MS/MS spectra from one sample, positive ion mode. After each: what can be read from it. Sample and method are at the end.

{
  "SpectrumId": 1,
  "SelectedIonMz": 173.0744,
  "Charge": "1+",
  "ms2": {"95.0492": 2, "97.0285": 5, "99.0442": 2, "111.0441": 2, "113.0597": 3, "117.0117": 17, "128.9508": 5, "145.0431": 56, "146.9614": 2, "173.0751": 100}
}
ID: Ion C7H13N2OS+, likely [M+H]+ of C7H12N2OS; structure open. This scan alone may not settle the call. Confidence 0.84. Retention time: 63 s.
Annotated peaks: m/z 95.0492 C6H7O+ (loss of CH6N2S); m/z 117.0117 C3H5N2OS+ (loss of C4H8); m/z 145.0431 C5H9N2OS+ (loss of C2H4); m/z 173.0751 precursor

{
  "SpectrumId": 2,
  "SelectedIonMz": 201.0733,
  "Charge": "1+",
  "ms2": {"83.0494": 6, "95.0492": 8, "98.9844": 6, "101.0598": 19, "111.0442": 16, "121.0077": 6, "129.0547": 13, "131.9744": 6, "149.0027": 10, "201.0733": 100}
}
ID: Ion C7H14NaO5+, likely [M+Na]+ of C7H14O5; structure open. This scan alone may not settle the call. Confidence 0.73. Retention time: 52 s.
Annotated peaks: m/z 83.0494 C5H7O+; m/z 95.0492 C6H7O+; m/z 101.0598 C5H9O2+; m/z 111.0442 C6H7O2+ (loss of CH7NaO3); m/z 129.0547 C6H9O3+ (loss of CH5NaO2); m/z 201.0733 precursor

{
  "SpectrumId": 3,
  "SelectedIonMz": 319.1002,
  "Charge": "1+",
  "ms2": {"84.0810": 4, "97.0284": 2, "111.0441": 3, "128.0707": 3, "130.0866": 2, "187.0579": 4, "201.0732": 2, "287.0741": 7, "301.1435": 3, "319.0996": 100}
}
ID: Neutral losses: CH4O to 287.0741, C5H8O4 to 187.0579. Low-mass fragments fit 130.0866 C6H12NO2+, 128.0707 C6H10NO2+, 111.0441 C6H7O2+, 97.0284 C5H5O2+, 84.0810 C5H10N+. Commonly read as 84.0810 (lysine or pipecolate immonium), though other structures fit. Retention time: 55 s.

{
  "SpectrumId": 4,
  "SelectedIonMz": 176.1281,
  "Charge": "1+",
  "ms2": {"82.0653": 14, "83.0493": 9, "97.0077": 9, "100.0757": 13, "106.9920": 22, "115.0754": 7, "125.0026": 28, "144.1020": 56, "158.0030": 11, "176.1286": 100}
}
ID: Ion C8H18NO3+, likely [M+H]+ of C8H17NO3; structure open. This scan alone may not settle the call. Confidence 0.71. Retention time: 64 s.
Annotated peaks: m/z 82.0653 C5H8N+ (loss of C3H10O3); m/z 83.0493 C5H7O+ (loss of C3H11NO2); m/z 100.0757 C5H10NO+ (loss of C3H8O2); m/z 115.0754 C6H11O2+ (loss of C2H7NO); m/z 144.1020 C7H14NO2+ (loss of CH4O); m/z 176.1286 precursor

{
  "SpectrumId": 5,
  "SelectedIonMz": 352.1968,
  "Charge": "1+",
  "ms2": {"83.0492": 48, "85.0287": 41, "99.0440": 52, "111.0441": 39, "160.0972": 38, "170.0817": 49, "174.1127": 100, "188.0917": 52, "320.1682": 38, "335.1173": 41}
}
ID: Ion formula probably C15H30NO8+. This scan alone may not settle the call. Confidence 0.84. Retention time: 51 s.
Annotated peaks: m/z 83.0492 C5H7O+; m/z 85.0287 C4H5O2+; m/z 99.0440 C5H7O2+; m/z 111.0441 C6H7O2+; m/z 160.0972 C7H14NO3+; m/z 170.0817 C8H12NO3+; m/z 174.1127 C8H16NO3+; m/z 188.0917 C8H14NO4+

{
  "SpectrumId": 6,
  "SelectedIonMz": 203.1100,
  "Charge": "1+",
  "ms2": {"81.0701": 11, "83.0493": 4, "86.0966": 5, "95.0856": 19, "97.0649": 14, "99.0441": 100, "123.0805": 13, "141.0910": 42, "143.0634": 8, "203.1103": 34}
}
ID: Ion formula probably C10H19O2S+. Confidence 0.82. Retention time: 65 s.
Annotated peaks: m/z 81.0701 C6H9+; m/z 83.0493 C5H7O+; m/z 95.0856 C7H11+; m/z 97.0649 C6H9O+; m/z 99.0441 C5H7O2+; m/z 123.0805 C8H11O+ (loss of C2H8OS); m/z 141.0910 C8H13O2+ (loss of C2H6S); m/z 203.1103 precursor

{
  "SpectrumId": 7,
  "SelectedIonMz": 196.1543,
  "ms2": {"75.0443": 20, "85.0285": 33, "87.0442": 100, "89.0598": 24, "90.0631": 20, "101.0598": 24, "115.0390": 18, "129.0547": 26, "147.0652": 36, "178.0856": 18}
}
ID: Ion C8H22NO4+, likely [M+NH4]+ of C8H18O4; structure open. Confidence 0.84. Retention time: 64 s.
Annotated peaks: m/z 75.0443 C3H7O2+; m/z 85.0285 C4H5O2+; m/z 87.0442 C4H7O2+; m/z 89.0598 C4H9O2+; m/z 101.0598 C5H9O2+ (loss of C3H13NO2)

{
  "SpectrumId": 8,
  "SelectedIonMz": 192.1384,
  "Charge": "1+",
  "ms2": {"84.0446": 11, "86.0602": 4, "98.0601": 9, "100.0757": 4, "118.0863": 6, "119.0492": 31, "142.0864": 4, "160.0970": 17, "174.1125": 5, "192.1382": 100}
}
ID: Tentatively DEET, CCN(CC)C(=O)c1cccc(C)c1 or a related isomer (C12H17NO, [M+H]+). Confidence 0.58. Retention time: 48 s.
Annotated peaks: m/z 84.0446 C4H6NO+; m/z 86.0602 C4H8NO+; m/z 98.0601 C5H8NO+ (loss of C7H10); m/z 100.0757 C5H10NO+ (loss of C7H8); m/z 119.0492 C8H7O+ (loss of C4H11N); m/z 192.1382 precursor
Possible structures for C12H17NO [M+H]+ (probability): 0.13 DEET, CCN(CC)C(=O)c1cccc(C)c1; 0.87 none of these

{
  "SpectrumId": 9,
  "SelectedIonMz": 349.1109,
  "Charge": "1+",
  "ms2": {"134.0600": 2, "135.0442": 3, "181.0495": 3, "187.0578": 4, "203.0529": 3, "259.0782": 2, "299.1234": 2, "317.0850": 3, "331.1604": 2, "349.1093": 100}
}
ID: Probably not a sample metabolite as such: calcium adduct ion, CaC12H25N2O5S+. Confidence 0.51. Retention time: 49 s.

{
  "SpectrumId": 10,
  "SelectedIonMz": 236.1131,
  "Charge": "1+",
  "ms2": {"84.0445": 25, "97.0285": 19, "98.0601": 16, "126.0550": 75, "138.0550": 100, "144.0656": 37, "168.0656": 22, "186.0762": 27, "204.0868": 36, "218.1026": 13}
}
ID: Likely Methyl 2-acetamido-2-deoxy-glucopyranoside, COC1OC(CO)C(O)C(O)C1NC(C)=O or a close isomer (C9H17NO6, [M+H]+). Likely class: Organooxygen compounds. Confidence 0.78. Retention time: 54 s.
Annotated peaks: m/z 84.0445 C4H6NO+; m/z 97.0285 C5H5O2+; m/z 98.0601 C5H8NO+; m/z 126.0550 C6H8NO2+; m/z 138.0550 C7H8NO2+ (loss of C2H10O4); m/z 144.0656 C6H10NO3+ (loss of C3H8O3); m/z 168.0656 C8H10NO3+ (loss of CH8O3); m/z 186.0762 C8H12NO4+ (loss of CH6O2); m/z 204.0868 C8H14NO5+ (loss of CH4O); m/z 218.1026 C9H16NO5+ (loss of H2O)

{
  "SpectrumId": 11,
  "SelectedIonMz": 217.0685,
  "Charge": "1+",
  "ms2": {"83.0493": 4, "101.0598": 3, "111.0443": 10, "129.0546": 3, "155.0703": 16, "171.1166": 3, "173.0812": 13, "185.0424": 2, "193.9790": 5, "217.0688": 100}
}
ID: The ion is C7H14NaO6+. This scan alone may not settle the call. Retention time: 52 s.

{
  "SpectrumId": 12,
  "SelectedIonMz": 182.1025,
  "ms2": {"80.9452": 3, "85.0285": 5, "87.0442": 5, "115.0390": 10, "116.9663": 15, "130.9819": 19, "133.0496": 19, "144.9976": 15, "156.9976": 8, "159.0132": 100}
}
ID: Ion C6H16NO5+, likely [M+NH4]+ of C6H12O5; structure open. Some main peaks are unassigned, so the spectrum may be mixed. Retention time: 53 s.

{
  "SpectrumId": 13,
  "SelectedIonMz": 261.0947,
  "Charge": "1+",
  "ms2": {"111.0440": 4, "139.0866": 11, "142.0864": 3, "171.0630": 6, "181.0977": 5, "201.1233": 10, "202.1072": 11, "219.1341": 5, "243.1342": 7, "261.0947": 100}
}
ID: Low-mass fragments fit 142.0864 C7H12NO2+, 139.0866 C7H11N2O+, 111.0440 C6H7O2+. Retention time: 54 s.

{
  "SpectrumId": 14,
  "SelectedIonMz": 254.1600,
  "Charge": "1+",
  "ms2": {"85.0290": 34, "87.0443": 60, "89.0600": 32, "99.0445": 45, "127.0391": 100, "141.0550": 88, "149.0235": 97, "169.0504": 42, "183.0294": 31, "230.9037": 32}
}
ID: The ion is C10H24NO6+. This scan alone may not settle the call. Confidence 0.91. Retention time: 53 s.
Annotated peaks: m/z 85.0290 C4H5O2+; m/z 87.0443 C4H7O2+; m/z 89.0600 C4H9O2+; m/z 99.0445 C5H7O2+; m/z 127.0391 C6H7O3+; m/z 141.0550 C7H9O3+

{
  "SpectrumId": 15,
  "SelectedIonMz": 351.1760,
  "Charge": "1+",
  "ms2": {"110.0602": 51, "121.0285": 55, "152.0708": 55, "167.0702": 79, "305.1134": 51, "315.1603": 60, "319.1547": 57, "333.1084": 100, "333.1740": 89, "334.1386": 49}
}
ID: Ion formula probably C14H27N2O8+. Another ion of the same compound would help confirm this. Confidence 0.77. Retention time: 61 s.
Annotated peaks: m/z 110.0602 C6H8NO+; m/z 121.0285 C7H5O2+; m/z 152.0708 C8H10NO2+; m/z 167.0702 C9H11O3+

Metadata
Source given for the study: environmental samples
MS platform: Q Exactive
Study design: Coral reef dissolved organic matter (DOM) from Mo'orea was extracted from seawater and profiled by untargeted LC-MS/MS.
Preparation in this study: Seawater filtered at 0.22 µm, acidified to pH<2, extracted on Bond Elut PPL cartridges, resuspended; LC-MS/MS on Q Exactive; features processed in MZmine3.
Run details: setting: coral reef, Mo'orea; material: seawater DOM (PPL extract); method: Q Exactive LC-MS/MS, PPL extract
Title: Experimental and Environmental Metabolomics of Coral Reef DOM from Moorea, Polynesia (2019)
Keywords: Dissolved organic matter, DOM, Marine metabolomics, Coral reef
